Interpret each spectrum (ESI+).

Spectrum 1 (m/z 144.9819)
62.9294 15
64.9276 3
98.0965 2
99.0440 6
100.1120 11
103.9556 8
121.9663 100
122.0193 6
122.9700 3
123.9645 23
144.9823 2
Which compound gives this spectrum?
Reads as inorganic or metal-containing ion. Estimated probability 0.80. RT = 4.1 min

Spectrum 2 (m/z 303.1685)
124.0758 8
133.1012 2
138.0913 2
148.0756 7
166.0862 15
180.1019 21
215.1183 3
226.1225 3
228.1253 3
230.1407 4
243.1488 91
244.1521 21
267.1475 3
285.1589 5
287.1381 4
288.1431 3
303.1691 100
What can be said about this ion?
Tentatively CCC1=C(C)C(=O)NC1=Cc1[nH]c(C)c(CCC(=O)O)c1C or a related isomer (C17H22N2O3, [M+H]+). Likely class: Tetrapyrroles and derivatives. Estimated probability 0.52. RT = 4.0 min.
Chance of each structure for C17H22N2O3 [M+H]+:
  CCC1=C(C)C(=O)NC1=Cc1[nH]c(C)c(CCC(=O)O)c1C (0.29)
  CCC1=C(CC)C(=Cc2[nH]cc(CCC(=O)O)c2C)NC1=O (0.05)
  CCC1=C(C)C(=O)NC1=Cc1cc(C)c(CCCC(=O)O)[nH]1 (0.04)
  none of these (0.62)
Fragment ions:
  303.1691 = C17H23N2O3+ precursor
  287.1381 = C16H19N2O3+ (CH4 lost)
  285.1589 = C17H21N2O2+ (H2O lost)
  243.1488 = C15H19N2O+ (C2H4O2 lost)
  180.1019 = C10H14NO2+
  166.0862 = C9H12NO2+
  148.0756 = C9H10NO+
  124.0758 = C7H10NO+

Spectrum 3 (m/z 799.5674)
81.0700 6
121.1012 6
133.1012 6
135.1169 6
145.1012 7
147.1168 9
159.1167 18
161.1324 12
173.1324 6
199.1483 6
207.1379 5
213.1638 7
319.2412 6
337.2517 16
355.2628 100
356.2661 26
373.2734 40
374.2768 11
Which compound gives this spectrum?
Ion formula probably C48H79O9+. Another ion of the same compound would help confirm this. Estimated probability 0.61. RT = 4.0 min.
Fragment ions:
  373.2734 = C24H37O3+
  355.2628 = C24H35O2+
  337.2517 = C24H33O+
  319.2412 = C24H31+
  213.1638 = C16H21+
  207.1379 = C13H19O2+
  199.1483 = C15H19+
  173.1324 = C13H17+
  161.1324 = C12H17+
  159.1167 = C12H15+
  147.1168 = C11H15+
  145.1012 = C11H13+
  135.1169 = C10H15+
  133.1012 = C10H13+
  121.1012 = C9H13+
  81.0700 = C6H9+

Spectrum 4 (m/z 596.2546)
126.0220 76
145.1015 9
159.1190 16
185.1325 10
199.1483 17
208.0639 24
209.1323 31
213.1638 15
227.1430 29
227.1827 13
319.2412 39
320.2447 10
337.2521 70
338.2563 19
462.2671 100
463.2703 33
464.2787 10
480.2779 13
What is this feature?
Tentatively 3-Sulfocholyltaurine, CC(CCC(=O)NCCS(=O)(=O)O)C1CCC2C3C(O)CC4CC(OS(=O)(=O)O)CCC4(C)C3CC(O)C12C or a related isomer (C26H45NO10S2, [M+H]+). Likely class: Steroids and steroid derivatives. Estimated probability 0.52. RT = 4.1 min.
Chance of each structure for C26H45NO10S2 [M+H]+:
  3-Sulfocholyltaurine, CC(CCC(=O)NCCS(=O)(=O)O)C1CCC2C3C(O)CC4CC(OS(=O)(=O)O)CCC4(C)C3CC(O)C12C (0.40)
  CC(CCC(=O)NCCS(=O)(=O)O)C1CCC2C3C(OS(=O)(=O)O)CC4CC(O)CCC4(C)C3CC(O)C12C (0.13)
  CC(CCC(=O)NCCS(=O)(=O)O)C1CCC2C3C(OS(=O)(=O)O)C(O)C4CC(O)CCC4(C)C3CCC12C (0.06)
  none of these (0.41)
Fragment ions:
  462.2671 = C22H40NO9+
  337.2521 = C24H33O+
  319.2412 = C24H31+
  227.1827 = C14H27S+
  227.1430 = C16H19O+
  213.1638 = C16H21+
  209.1323 = C16H17+
  208.0639 = C7H14NO4S+
  199.1483 = C15H19+
  185.1325 = C14H17+
  145.1015 = C11H13+
  126.0220 = C2H8NO3S+

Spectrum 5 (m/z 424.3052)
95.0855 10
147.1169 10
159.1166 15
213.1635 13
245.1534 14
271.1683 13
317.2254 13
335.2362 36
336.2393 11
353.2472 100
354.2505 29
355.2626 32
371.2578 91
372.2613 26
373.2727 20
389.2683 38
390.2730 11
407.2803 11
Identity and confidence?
Tentatively 3-alpha-7-beta-12-keto, CC(CCC(=O)O)C1CCC2C3C(O)CC4CC(O)CCC4(C)C3CC(=O)C12C (C24H38O5, [M+NH4]+). Likely class: Steroids and steroid derivatives. Estimated probability 0.51. RT = 4.1 min.
Chance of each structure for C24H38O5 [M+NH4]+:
  3-alpha-7-beta-12-keto, CC(CCC(=O)O)C1CCC2C3C(O)CC4CC(O)CCC4(C)C3CC(=O)C12C (0.51)
  CC(CCC(=O)O)C1CCC2C3CC(O)C4CC(O)CCC4(C)C3CC(=O)C12C (0.04)
  none of these (0.45)
Fragment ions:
  407.2803 = C24H39O5+ (NH3 lost)
  389.2683 = C24H37O4+ (H2O + NH3 lost)
  371.2578 = C24H35O3+ (2 H2O + NH3 lost)
  353.2472 = C24H33O2+ (H9NO3 lost)
  335.2362 = C24H31O+ (H11NO4 lost)
  213.1635 = C16H21+
  159.1166 = C12H15+
  147.1169 = C11H15+
  95.0855 = C7H11+

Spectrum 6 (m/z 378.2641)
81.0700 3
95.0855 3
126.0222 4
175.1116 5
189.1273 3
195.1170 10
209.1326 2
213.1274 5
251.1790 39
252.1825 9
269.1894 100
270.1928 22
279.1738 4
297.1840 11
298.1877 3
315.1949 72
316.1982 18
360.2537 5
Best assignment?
Likely formula C22H32O4 ([M+NH4]+, ion C22H36NO4+). Likely class: Prenol lipids. Estimated probability 0.86. RT = 4.1 min.
Fragment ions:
  360.2537 = C22H34NO3+ (H2O lost)
  315.1949 = C20H27O3+ (C2H9NO lost)
  297.1840 = C20H25O2+ (C2H11NO2 lost)
  269.1894 = C19H25O+
  251.1790 = C19H23+
  195.1170 = C15H15+
  175.1116 = C12H15O+

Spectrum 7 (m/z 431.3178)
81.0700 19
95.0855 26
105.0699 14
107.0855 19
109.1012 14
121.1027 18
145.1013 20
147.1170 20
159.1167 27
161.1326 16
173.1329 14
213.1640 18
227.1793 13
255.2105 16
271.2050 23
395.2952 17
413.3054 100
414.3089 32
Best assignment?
[M+H-2H2O]+ of C27H46O6; probably CC(CCCC(CO)C(=O)O)C1CCC2C3C(O)CC4CC(O)CCC4(C)C3CC(O)C12C or a near isomer. Likely class: Steroids and steroid derivatives. Estimated probability 0.90. RT = 4.1 min.
Chance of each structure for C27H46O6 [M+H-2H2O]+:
  CC(CCCC(CO)C(=O)O)C1CCC2C3C(O)CC4CC(O)CCC4(C)C3CC(O)C12C (0.32)
  CC(CCC(O)C(C)C(=O)O)C1CCC2C3C(O)CC4CC(O)CCC4(C)C3CC(O)C12C (0.07)
  CC(CC(O)CC(C)C1CCC2C3C(O)CC4CC(O)CCC4(C)C3CC(O)C12C)C(=O)O (0.04)
  none of these (0.57)
Fragment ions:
  413.3054 = C27H41O3+ (H2O lost)
  395.2952 = C27H39O2+ (2 H2O lost)
  271.2050 = C19H27O+
  255.2105 = C19H27+
  227.1793 = C17H23+
  213.1640 = C16H21+
  173.1329 = C13H17+
  161.1326 = C12H17+
  159.1167 = C12H15+
  147.1170 = C11H15+
  145.1013 = C11H13+
  109.1012 = C8H13+
  107.0855 = C8H11+
  105.0699 = C8H9+
  95.0855 = C7H11+
  81.0700 = C6H9+

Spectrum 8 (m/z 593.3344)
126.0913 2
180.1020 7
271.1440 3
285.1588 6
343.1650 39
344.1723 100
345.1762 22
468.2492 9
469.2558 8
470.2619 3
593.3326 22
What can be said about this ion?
Likely formula C33H44N4O6 ([M+H]+, ion C33H45N4O6+). Likely class: Tetrapyrroles and derivatives. Estimated probability 0.74. RT = 4.0 min.
Chance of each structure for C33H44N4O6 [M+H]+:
  CCC1=C(C)C(Cc2[nH]c(C=C3N=C(CC4NC(=O)C(C)C4CC)C(C)=C3CCC(=O)O)c(CCC(=O)O)c2C)NC1=O (in silico) (0.16)
  none of these (0.84)
Fragment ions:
  593.3326 = C33H45N4O6+ precursor
  469.2558 = C28H37O6+
  468.2492 = C26H34N3O5+
  344.1723 = C19H24N2O4+•
  343.1650 = C19H23N2O4+
  285.1588 = C17H21N2O2+
  180.1020 = C10H14NO2+

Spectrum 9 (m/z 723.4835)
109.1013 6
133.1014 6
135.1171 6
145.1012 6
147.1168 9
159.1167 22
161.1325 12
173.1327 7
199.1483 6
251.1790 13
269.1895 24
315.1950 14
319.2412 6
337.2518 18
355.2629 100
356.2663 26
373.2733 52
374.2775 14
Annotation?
Fragments with one fitting formula: 173.1327 C13H17+, 161.1325 C12H17+, 159.1167 C12H15+, 147.1168 C11H15+, 145.1012 C11H13+, 135.1171 C10H15+, 133.1014 C10H13+, 109.1013 C8H13+. RT = 4.1 min

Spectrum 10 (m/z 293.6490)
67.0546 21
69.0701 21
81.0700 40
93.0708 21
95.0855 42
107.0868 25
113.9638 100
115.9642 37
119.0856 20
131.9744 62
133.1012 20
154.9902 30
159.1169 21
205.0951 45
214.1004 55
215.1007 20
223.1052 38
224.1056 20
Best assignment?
Fragments with one fitting formula: 93.0708 C7H9+, 81.0700 C6H9+, 69.0701 C5H9+, 67.0546 C5H7+. RT = 4.0 min

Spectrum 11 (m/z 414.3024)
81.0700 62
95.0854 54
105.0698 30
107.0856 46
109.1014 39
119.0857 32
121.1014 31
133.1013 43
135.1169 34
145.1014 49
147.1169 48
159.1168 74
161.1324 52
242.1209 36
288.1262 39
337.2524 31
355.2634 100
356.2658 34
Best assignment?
Tentatively Glycoursodeoxycholic acid, CC(CCC(=O)NCC(=O)O)C1CCC2C3C(O)CC4CC(O)CCC4(C)C3CCC12C or a related isomer (C26H43NO5, [M+H-2H2O]+). Likely class: Steroids and steroid derivatives. Estimated probability 0.66. RT = 4.0 min.
Chance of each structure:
  Glycoursodeoxycholic acid, CC(CCC(=O)NCC(=O)O)C1CCC2C3C(O)CC4CC(O)CCC4(C)C3CCC12C as [M+H-2H2O]+ (0.20)
  Glycohyodeoxycholic acid, CC(CCC(=O)NCC(=O)O)C1CCC2C3CC(O)C4CC(O)CCC4(C)C3CCC12C as [M+H-2H2O]+ (0.08)
  CC(CCC(=O)O)C1CCC2C3C(O)CC4CC(OC(=O)CN)CCC4(C)C3CCC12C as [M+H-2H2O]+ (0.07)
  CC(CCC(=O)NCC(=O)O)C1CCC2C3CC=C4CC(O)CCC4(C)C3CCC12C as [M+H-H2O]+ (0.04)
  none of these (0.61)
Fragment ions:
  355.2634 = C24H35O2+ (C2H5NO lost)
  337.2524 = C24H33O+ (C2H7NO2 lost)
  161.1324 = C12H17+
  159.1168 = C12H15+
  147.1169 = C11H15+
  145.1014 = C11H13+
  135.1169 = C10H15+
  133.1013 = C10H13+
  121.1014 = C9H13+
  119.0857 = C9H11+
  109.1014 = C8H13+
  107.0856 = C8H11+
  105.0698 = C8H9+
  95.0854 = C7H11+
  81.0700 = C6H9+

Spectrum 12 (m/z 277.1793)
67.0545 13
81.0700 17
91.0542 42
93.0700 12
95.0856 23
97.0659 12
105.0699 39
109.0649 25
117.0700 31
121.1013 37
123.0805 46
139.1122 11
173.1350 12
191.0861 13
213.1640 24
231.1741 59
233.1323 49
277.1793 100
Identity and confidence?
Mass differences fit CH2O2 to 231.1741, CH2O2 + H2O to 213.1640. Fragments with one fitting formula: 121.1013 C9H13+, 117.0700 C9H9+, 105.0699 C8H9+, 97.0659 C6H9O+, 95.0856 C7H11+, 93.0700 C7H9+, 91.0542 C7H7+, 81.0700 C6H9+, 67.0545 C5H7+. RT = 4.1 min

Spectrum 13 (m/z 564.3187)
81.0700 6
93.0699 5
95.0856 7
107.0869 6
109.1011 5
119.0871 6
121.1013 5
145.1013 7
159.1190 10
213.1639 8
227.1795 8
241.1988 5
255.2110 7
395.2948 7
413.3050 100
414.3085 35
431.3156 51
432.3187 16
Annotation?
Likely formula C27H46O9S ([M+NH4]+, ion C27H50NO9S+). RT = 3.9 min

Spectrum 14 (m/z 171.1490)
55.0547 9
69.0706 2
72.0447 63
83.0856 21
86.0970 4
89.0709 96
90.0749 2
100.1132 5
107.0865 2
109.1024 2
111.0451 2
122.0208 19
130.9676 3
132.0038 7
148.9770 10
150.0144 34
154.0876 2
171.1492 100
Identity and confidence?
Tentatively 3-Cyclohexyl-1,1-dimethylurea, CN(C)C(=O)NC1CCCCC1 (C9H18N2O, [M+H]+). Estimated probability 0.62. RT = 4.1 min.
Chance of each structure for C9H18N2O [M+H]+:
  3-Cyclohexyl-1,1-dimethylurea, CN(C)C(=O)NC1CCCCC1 (0.62)
  none of these (0.38)
Fragment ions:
  171.1492 = C9H19N2O+ precursor
  100.1132 = C6H14N+ (C3H5NO lost)
  89.0709 = C3H9N2O+ (C6H10 lost)
  86.0970 = C5H12N+ (C4H7NO lost)
  83.0856 = C6H11+ (C3H8N2O lost)
  72.0447 = C3H6NO+ (C6H13N lost)
  55.0547 = C4H7+

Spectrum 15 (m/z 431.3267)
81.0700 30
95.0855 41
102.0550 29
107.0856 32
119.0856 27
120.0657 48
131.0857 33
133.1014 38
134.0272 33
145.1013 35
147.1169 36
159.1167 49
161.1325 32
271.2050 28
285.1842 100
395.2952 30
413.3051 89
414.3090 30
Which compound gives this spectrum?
Ion formula probably C26H43N2O3+. Another ion of the same compound would help confirm this. Estimated probability 0.82. RT = 4.0 min.
Fragment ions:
  285.1842 = C19H25O2+
  271.2050 = C19H27O+
  161.1325 = C12H17+
  159.1167 = C12H15+
  147.1169 = C11H15+
  145.1013 = C11H13+
  133.1014 = C10H13+
  131.0857 = C10H11+
  120.0657 = C4H10NO3+
  119.0856 = C9H11+
  107.0856 = C8H11+
  102.0550 = C4H8NO2+
  95.0855 = C7H11+
  81.0700 = C6H9+

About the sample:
Source: Mus musculus
MS platform: Q-Exactive
Preparation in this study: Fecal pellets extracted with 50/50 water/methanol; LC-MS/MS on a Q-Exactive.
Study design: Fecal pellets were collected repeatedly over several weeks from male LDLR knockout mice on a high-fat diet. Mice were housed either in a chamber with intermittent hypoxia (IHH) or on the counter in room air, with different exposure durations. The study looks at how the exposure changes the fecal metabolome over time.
Run details: dose: 6 weeks; extract: 50/50 water/methanol; treatment: intermittent hypoxia (IHH); genotype: LDLR knockout; cage: 5; setting: In chamber; material: feces; time: collection 2; medium: high-fat diet; latitude and longitude as deposited: 32.84 N, 117.26 W
Dataset: Mouse Fecal Metabolites
